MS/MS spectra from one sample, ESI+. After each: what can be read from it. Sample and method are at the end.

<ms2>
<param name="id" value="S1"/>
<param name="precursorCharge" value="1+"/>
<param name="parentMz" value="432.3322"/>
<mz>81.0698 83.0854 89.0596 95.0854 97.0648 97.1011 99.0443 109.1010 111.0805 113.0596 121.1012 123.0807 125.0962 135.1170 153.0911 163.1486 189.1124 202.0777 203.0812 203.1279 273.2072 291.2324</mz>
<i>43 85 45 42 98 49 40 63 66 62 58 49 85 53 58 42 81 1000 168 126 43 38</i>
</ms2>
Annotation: Composition C23H46NO6+; not identified further. A better scan would help confirm this. Eluted at 11.1 min.

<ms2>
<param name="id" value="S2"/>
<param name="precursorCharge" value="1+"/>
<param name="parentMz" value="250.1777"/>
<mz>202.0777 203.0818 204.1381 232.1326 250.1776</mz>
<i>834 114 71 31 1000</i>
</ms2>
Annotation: Composition C13H25NNaO2+; not identified further. This ion alone may not settle the call. Eluted at 11.1 min.

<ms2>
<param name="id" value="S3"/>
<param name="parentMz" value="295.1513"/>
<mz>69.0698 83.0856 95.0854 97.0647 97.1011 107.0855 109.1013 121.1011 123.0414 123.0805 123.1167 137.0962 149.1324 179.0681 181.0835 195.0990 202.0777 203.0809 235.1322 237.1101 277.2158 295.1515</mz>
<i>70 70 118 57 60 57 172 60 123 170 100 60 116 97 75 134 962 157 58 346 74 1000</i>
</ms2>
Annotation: Reads as magnesium adduct ion (MgC16H24O2Na+). (p = 0.56). Eluted at 11.1 min.

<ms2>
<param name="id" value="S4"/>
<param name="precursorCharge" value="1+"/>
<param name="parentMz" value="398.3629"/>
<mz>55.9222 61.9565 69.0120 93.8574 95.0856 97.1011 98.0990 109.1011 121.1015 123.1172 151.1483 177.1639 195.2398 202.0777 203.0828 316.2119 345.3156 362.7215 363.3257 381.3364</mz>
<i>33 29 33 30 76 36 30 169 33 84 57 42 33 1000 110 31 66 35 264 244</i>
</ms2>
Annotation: Likely formula C24H44O3 ([M+NH4]+, ion C24H48NO3+). Eluted at 11.1 min.

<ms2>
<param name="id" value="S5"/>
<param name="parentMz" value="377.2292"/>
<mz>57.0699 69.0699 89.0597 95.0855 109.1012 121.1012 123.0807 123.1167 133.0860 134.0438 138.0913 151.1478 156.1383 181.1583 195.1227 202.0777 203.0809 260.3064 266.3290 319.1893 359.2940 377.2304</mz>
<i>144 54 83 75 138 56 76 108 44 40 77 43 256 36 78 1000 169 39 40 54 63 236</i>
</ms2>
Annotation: Tentative composition C20H34NaO5+. This ion alone may not settle the call. Eluted at 11.1 min.

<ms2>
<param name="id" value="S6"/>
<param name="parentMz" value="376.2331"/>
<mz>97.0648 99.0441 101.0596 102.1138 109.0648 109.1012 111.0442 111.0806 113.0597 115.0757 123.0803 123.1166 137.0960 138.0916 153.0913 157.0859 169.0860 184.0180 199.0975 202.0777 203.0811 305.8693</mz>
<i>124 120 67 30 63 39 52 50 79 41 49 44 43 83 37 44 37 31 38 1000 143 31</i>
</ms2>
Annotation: Tentative composition C18H34NO7+. This ion alone may not settle the call. Eluted at 11.2 min.

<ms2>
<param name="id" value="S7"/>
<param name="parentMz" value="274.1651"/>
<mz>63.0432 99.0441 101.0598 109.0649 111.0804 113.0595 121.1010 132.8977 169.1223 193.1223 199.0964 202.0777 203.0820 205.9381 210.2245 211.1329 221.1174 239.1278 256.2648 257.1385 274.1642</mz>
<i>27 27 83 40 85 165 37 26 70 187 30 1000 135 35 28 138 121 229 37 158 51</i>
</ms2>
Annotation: Likely formula C13H20O5 ([M+NH4]+, ion C13H24NO5+). Eluted at 11.2 min.

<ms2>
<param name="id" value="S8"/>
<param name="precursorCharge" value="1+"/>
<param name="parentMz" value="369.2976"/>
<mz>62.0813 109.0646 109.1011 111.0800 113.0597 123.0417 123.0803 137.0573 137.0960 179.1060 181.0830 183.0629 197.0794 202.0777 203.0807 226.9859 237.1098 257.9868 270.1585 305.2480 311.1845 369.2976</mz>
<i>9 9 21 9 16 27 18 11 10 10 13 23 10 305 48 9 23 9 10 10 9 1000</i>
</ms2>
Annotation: Tentative composition C20H42NaO4+. This ion alone may not settle the call. Eluted at 11.2 min.

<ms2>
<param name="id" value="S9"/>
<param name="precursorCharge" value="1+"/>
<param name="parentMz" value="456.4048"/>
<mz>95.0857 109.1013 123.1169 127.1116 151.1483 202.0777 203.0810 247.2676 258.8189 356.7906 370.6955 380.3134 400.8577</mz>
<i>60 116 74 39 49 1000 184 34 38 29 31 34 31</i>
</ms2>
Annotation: Tentative composition C27H54NO4+. Eluted at 11.3 min.

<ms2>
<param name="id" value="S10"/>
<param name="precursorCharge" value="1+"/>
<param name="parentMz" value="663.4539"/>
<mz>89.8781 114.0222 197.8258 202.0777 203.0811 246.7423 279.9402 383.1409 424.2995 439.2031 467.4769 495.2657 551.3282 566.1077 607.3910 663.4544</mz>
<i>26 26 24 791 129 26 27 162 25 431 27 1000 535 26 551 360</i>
<annotation>"" "" "" "" "" "" "" "C22H24O4P+" "" "C26H32O4P+" "" "C30H40O4P+" "C34H48O4P+" "" "C38H56O4P+ loss of C4H8" "precursor"</annotation>
</ms2>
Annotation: [M+H]+ of C42H63O4P; best candidate, uncertain: Tris(2,4-di-tert-butylphenyl)phosphate, CC(C)(C)c1ccc(OP(=O)(Oc2ccc(C(C)(C)C)cc2C(C)(C)C)Oc2ccc(C(C)(C)C)cc2C(C)(C)C)c(C(C)(C)C)c1. Likely class: Organic phosphoric acids and derivatives. (p = 0.68). Eluted at 11.3 min.
Structure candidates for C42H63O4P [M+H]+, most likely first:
Tris(2,4-di-tert-butylphenyl)phosphate, CC(C)(C)c1ccc(OP(=O)(Oc2ccc(C(C)(C)C)cc2C(C)(C)C)Oc2ccc(C(C)(C)C)cc2C(C)(C)C)c(C(C)(C)C)c1, p=0.68
tris(3,4-ditert-butylphenyl) phosphate, CC(C)(C)c1ccc(OP(=O)(Oc2ccc(C(C)(C)C)c(C(C)(C)C)c2)Oc2ccc(C(C)(C)C)c(C(C)(C)C)c2)cc1C(C)(C)C, p=0.04
tris(3,5-ditert-butylphenyl) phosphate, CC(C)(C)c1cc(OP(=O)(Oc2cc(C(C)(C)C)cc(C(C)(C)C)c2)Oc2cc(C(C)(C)C)cc(C(C)(C)C)c2)cc(C(C)(C)C)c1, p=0.04
something else, p=0.24

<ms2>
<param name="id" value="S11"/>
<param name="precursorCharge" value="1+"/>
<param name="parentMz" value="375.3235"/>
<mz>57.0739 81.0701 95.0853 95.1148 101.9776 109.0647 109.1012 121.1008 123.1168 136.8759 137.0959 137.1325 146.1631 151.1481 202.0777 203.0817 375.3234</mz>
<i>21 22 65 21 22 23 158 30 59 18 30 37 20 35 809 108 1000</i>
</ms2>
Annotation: Composition C23H44NaO2+; not identified further. This ion alone may not settle the call. Eluted at 11.4 min.

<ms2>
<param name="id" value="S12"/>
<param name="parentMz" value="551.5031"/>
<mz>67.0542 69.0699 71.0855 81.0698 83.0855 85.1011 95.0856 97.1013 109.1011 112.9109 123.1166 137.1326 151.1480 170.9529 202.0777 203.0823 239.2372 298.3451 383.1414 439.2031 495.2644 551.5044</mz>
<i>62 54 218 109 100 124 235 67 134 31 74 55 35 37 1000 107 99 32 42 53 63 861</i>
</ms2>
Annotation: Tentative composition C35H67O4+. The call may need more than this one scan. Eluted at 11.5 min.

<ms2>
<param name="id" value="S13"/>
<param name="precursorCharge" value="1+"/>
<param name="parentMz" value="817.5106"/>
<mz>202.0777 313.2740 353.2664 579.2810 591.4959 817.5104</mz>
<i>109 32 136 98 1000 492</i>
<annotation>"" "" "C19H38NaO4+" "C25H48NaO11S+" "C35H68NaO5+" "precursor"</annotation>
</ms2>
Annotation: A weak lead: SQDG 32:0, C41H78O12S, [M+Na]+. (p = 0.64). Eluted at 11.5 min.

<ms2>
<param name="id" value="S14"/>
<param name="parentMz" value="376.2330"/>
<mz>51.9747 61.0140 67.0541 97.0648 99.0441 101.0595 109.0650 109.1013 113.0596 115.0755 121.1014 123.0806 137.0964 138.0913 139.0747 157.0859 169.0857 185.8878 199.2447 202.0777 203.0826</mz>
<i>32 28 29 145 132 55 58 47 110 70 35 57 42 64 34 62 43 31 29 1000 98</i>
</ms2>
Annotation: Tentative composition C18H34NO7+. This ion alone may not settle the call. Eluted at 11.6 min.

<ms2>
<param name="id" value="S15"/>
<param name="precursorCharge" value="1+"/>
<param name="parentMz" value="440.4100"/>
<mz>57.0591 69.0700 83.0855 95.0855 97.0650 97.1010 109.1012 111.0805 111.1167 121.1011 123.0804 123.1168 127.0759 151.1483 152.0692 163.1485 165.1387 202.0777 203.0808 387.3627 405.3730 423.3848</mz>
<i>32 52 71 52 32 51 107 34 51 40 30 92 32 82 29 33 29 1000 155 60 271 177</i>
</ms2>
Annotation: Tentative composition C27H54NO3+. Eluted at 11.6 min.

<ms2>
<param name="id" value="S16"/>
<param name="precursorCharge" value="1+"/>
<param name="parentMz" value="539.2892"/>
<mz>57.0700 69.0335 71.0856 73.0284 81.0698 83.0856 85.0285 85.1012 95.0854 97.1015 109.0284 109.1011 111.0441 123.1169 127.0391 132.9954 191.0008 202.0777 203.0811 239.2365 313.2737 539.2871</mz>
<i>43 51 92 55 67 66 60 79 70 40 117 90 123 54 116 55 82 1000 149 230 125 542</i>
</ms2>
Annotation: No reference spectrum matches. No formula scored well. By mass alone: 127.0391 C6H7O3+, 123.1169 C9H15+, 111.0441 C6H7O2+, 109.1011 C8H13+, 109.0284 C6H5O2+, 95.0854 C7H11+, 85.1012 C6H13+, 85.0285 C4H5O2+, 83.0856 C6H11+, 81.0698 C6H9+, 73.0284 C3H5O2+, 71.0856 C5H11+, 69.0335 C4H5O+. Eluted at 11.8 min.

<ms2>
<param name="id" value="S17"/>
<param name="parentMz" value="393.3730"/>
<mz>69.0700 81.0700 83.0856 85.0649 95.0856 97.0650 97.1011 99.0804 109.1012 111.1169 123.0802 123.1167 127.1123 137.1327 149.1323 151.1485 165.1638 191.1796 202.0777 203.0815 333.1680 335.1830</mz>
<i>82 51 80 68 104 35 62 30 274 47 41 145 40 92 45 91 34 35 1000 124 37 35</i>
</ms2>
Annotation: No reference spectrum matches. No formula scored well. By mass alone: 151.1485 C11H19+, 137.1327 C10H17+, 123.1167 C9H15+, 109.1012 C8H13+, 97.1011 C7H13+, 95.0856 C7H11+, 85.0649 C5H9O+, 83.0856 C6H11+, 81.0700 C6H9+, 69.0700 C5H9+. Eluted at 11.9 min.

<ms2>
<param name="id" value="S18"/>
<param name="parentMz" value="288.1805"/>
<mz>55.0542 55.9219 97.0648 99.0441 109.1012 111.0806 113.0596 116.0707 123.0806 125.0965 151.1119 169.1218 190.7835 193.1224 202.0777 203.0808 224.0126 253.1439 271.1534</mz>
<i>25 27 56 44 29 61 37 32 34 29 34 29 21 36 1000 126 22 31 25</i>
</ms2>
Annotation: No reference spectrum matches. No formula scored well. By mass alone: 111.0806 C7H11O+, 97.0648 C6H9O+. Eluted at 12.0 min.

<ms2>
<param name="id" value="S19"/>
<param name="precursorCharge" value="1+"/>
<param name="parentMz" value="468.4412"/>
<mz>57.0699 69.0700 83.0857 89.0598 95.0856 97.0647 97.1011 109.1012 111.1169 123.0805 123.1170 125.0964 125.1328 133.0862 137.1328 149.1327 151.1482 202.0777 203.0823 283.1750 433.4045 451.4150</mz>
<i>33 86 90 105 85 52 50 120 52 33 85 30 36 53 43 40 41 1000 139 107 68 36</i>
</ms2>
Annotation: Tentative composition C29H58NO3+. Eluted at 12.0 min.

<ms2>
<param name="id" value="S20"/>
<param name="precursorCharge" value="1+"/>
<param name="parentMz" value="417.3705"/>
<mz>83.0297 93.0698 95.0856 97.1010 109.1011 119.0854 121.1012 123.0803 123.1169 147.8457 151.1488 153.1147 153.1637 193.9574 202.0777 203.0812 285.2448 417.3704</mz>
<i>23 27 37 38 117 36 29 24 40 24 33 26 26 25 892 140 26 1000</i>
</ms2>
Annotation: Composition C26H50NaO2+; not identified further. This ion alone may not settle the call. Eluted at 12.0 min.

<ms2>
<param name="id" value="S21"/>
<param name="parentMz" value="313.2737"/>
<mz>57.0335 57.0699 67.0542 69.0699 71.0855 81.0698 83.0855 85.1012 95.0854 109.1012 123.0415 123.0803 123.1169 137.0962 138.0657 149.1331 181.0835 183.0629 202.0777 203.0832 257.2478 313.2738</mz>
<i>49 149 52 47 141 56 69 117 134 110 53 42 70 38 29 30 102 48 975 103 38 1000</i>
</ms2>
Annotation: Composition C19H37O3+; not identified further. Eluted at 12.0 min.

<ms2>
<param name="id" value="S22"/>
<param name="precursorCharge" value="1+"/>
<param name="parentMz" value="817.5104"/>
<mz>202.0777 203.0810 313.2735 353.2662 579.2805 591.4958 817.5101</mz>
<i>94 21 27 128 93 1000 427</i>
<annotation>"" "" "" "C19H38NaO4+" "C25H48NaO11S+" "C35H68NaO5+" "precursor"</annotation>
</ms2>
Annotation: A weak lead: SQDG 32:0, C41H78O12S, [M+Na]+. (p = 0.64). Eluted at 12.0 min.

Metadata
MS platform: Orbitrap Exploris 480
Study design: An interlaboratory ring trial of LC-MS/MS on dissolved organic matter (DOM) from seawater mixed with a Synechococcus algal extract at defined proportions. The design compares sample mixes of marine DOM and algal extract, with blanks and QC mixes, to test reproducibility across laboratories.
Run type: blank
Method: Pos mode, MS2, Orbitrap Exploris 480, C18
Project: DOM Interlab Ring Trial LCMS - Lab 26
